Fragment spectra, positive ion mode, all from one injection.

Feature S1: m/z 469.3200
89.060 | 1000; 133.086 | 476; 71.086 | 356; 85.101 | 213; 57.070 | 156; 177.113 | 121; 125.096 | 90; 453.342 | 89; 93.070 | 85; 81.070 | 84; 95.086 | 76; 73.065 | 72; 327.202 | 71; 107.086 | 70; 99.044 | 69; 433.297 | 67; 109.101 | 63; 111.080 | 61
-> Fragment formulas: 177.113 C8H17O4+, 133.086 C6H13O3+, 89.060 C4H9O2+, 85.101 C6H13+, 71.086 C5H11+, 57.070 C4H9+. Likely formula C23H48O7S ([M+H]+, ion C23H49O7S+). (p = 0.75). Eluted at 232 s.
Structure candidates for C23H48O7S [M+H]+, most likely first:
- 0.47 OCCOCCOCCOCCOCCOCCOCCCCCCCCCCCS
- 0.05 CCCCCCCCCCC(S)OCCOCCOCCOCCOCCOCCO
- 0.03 2-[2-(2-heptadecoxyethoxy)ethoxy]ethyl hydrogen sulfate, CCCCCCCCCCCCCCCCCOCCOCCOCCOS(=O)(=O)O
- 0.45 none of these

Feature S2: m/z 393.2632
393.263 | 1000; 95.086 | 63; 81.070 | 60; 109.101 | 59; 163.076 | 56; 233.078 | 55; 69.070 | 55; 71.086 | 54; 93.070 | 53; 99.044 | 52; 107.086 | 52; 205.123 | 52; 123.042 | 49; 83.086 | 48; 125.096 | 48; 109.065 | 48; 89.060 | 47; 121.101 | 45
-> Fragments: 109.101 C8H13+, 95.086 C7H11+, 81.070 C6H9+. Best ion formula, uncertain: C23H37O5+. (p = 0.66). Eluted at 233 s.

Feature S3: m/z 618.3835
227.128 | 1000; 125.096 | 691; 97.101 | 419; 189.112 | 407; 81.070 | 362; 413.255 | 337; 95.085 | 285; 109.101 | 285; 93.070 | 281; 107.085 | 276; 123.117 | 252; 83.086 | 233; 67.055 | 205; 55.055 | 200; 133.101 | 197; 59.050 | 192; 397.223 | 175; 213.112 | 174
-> Best ion formula, uncertain: C31H56NO11+. Eluted at 233 s.

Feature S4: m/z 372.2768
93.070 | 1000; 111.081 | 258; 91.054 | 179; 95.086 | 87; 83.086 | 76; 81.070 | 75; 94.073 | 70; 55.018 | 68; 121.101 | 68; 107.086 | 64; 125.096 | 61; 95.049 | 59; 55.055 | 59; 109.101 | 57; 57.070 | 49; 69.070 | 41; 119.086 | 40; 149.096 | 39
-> Fragments: 111.081 C7H11O+, 93.070 C7H9+. Likely formula C20H34O5 ([M+NH4]+, ion C20H38NO5+). (p = 0.84). Eluted at 233 s.

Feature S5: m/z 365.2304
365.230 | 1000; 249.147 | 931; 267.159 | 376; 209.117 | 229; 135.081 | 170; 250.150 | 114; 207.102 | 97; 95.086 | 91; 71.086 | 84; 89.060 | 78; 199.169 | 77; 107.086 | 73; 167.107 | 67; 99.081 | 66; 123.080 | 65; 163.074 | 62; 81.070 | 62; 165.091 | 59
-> Best ion formula, uncertain: C21H33O5+. A better scan would help confirm this. Eluted at 234 s.

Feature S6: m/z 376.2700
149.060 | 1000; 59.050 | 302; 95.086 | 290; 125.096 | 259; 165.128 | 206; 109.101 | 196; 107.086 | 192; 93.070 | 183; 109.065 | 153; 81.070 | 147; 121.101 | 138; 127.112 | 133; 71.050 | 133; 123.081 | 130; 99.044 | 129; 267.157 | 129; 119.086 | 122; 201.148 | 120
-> Peaks explained: 149.060 C9H9O2+, 95.086 C7H11+, 59.050 C3H7O+. Likely formula C19H34O6 ([M+NH4]+, ion C19H38NO6+). (p = 0.81). Eluted at 234 s.

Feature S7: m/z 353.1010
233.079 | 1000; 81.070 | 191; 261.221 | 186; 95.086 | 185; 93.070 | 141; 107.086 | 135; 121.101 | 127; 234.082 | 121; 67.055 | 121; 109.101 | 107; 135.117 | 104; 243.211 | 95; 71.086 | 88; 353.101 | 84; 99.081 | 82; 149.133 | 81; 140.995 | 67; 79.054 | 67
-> Main product ions: 233.079 C11H14NaO4+, 95.086 C7H11+, 93.070 C7H9+, 81.070 C6H9+. Best ion formula, uncertain: C18H18NaO6+. (p = 0.58). Eluted at 234 s.

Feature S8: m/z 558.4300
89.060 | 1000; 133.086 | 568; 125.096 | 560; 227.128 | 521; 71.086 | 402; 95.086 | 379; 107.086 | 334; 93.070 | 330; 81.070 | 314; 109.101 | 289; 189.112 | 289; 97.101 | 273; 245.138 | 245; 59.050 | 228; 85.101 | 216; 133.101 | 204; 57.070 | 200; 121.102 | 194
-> Small ions: 107.086 C8H11+, 95.086 C7H11+, 93.070 C7H9+, 89.060 C4H9O2+, 71.086 C5H11+. Eluted at 234 s.

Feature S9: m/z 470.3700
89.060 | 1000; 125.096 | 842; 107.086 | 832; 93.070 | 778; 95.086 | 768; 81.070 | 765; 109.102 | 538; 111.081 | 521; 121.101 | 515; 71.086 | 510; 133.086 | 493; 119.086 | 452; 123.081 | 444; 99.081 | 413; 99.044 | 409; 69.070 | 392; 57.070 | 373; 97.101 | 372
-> Tentatively CCCCCCCCCOCCOCCOCCOCCOCCOCCOCCO or a related isomer (C23H48O8, [M+NH4]+). A better scan would help confirm this. (p = 0.51). Eluted at 235 s.
Structure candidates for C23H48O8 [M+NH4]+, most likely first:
- 0.34 CCCCCCCCCOCCOCCOCCOCCOCCOCCOCCO
- 0.03 CCC(C)CCCCCOCCOCCOCCOCCOCCOCCOCCO (in silico)
- 0.63 none of these

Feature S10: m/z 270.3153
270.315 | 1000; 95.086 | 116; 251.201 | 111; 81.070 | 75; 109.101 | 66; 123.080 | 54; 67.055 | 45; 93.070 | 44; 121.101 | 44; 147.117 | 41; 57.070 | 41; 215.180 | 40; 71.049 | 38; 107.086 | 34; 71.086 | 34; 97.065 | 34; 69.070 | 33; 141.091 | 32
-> Fragments: 71.086 C5H11+, 69.070 C5H9+, 57.070 C4H9+. The ion is C18H40N+. Eluted at 235 s.

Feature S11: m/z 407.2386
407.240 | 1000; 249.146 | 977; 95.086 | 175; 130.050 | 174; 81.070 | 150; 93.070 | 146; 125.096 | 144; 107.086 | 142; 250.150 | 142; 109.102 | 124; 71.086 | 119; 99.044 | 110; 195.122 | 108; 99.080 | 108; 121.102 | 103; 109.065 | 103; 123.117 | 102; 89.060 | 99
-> Likely formula C21H36O6 ([M+Na]+, ion C21H36NaO6+). Another ion of the same compound would help confirm this. (p = 0.73). Eluted at 235 s.

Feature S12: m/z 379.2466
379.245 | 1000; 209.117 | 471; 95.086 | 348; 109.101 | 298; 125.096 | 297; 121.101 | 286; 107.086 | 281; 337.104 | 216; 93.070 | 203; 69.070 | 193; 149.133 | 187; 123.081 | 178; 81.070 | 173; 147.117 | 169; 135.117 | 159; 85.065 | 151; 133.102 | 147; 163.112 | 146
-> Small ions: 121.101 C9H13+, 109.101 C8H13+, 107.086 C8H11+, 95.086 C7H11+, 93.070 C7H9+. Candidate ion formulas, none certain: C22H35O5+ (score 0.27, explains 91%). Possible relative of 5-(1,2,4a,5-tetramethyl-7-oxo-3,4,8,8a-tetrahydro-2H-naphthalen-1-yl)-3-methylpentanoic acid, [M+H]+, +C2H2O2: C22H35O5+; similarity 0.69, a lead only. Eluted at 235 s.

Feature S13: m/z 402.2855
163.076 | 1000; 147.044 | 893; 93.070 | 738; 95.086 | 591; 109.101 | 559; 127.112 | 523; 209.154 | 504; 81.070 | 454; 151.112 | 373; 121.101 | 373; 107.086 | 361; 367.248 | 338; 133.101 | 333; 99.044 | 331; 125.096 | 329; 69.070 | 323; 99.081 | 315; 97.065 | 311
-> Precursor loses H2O + NH3 to 367.248. Fragments: 163.076 C10H11O2+, 147.044 C9H7O2+, 93.070 C7H9+. Likely formula C21H36O6 ([M+NH4]+, ion C21H40NO6+). (p = 0.80). Eluted at 236 s.
Structure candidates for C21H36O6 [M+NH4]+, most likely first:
- 0.14 CCC1OC(=O)C(C)C(=O)C(C)C(O)C(C)CC(C)C(=O)C(C)C(O)C1C
- 0.09 CCCC1OC(=O)C(C)C(O)C(C)C(=O)C(C)CCC(=O)C(C)C(O)C1C
- 0.77 none of these

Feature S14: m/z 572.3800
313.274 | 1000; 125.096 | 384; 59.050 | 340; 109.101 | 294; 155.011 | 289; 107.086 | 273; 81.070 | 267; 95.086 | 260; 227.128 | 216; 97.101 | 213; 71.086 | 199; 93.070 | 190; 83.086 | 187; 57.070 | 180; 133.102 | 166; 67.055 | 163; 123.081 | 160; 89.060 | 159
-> Small ions: 109.101 C8H13+, 107.086 C8H11+, 95.086 C7H11+, 81.070 C6H9+, 59.050 C3H7O+. Candidate ion formulas, none certain: C30H54NO9+ (score 0.45, explains 95%). Eluted at 236 s.

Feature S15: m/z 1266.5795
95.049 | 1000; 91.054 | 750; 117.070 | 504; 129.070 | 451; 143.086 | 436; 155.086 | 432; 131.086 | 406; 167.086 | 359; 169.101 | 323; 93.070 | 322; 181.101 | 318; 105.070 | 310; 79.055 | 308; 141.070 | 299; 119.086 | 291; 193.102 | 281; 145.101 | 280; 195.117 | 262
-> Small ions: 155.086 C12H11+, 143.086 C11H11+, 129.070 C10H9+, 117.070 C9H9+, 91.054 C7H7+. Eluted at 236 s.

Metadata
Organism or sample type: Homo sapiens
MS platform: Q Exactive
This injection: method: C18 reverse phase, positive ESI, Q Exactive; extract: ethanol-water (9:1); material: arm skin swab; time: day 6
Tags: SEED, untargeted metabolomics, fecal
MassIVE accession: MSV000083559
